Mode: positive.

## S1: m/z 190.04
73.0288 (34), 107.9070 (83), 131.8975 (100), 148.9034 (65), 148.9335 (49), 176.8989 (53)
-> Reads as inorganic or metal-containing ion. Estimated probability 0.80. RT = 12.1 min

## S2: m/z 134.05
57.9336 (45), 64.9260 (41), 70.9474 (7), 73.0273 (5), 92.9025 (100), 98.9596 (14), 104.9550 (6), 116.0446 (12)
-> Reads as inorganic or metal-containing ion. Estimated probability 0.80. RT = 12.1 min

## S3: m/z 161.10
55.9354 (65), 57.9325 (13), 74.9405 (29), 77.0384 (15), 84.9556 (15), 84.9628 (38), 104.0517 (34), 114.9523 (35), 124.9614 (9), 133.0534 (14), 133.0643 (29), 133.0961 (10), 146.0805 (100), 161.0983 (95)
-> Reads as inorganic or metal-containing ion. This scan alone may not settle the call. Estimated probability 0.78. RT = 12.1 min

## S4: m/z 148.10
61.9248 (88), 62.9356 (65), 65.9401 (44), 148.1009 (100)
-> Reads as inorganic or metal-containing ion. This scan alone may not settle the call. Estimated probability 0.78. RT = 12.1 min

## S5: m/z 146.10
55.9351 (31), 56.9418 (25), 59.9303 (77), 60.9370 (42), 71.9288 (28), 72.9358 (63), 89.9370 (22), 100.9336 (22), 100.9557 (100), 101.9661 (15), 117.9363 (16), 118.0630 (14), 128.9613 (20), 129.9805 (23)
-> Reads as inorganic or metal-containing ion. Estimated probability 0.80. RT = 12.1 min

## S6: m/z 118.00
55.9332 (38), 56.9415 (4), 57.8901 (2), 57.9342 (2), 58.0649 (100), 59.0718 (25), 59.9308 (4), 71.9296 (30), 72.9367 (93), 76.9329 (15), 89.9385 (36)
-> Reads as inorganic or metal-containing ion. Estimated probability 0.80. RT = 12.1 min

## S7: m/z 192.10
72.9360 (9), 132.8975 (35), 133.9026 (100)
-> Reads as inorganic or metal-containing ion. This scan alone may not settle the call. Estimated probability 0.78. RT = 12.1 min

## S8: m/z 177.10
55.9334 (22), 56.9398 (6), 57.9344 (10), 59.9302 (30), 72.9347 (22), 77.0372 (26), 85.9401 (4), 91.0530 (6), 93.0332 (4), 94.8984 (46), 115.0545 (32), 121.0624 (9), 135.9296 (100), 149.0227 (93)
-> Reads as inorganic or metal-containing ion. This scan alone may not settle the call. Estimated probability 0.78. RT = 12.1 min

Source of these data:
MS platform: ABI Sciex 5600 TripleTOF
Sample: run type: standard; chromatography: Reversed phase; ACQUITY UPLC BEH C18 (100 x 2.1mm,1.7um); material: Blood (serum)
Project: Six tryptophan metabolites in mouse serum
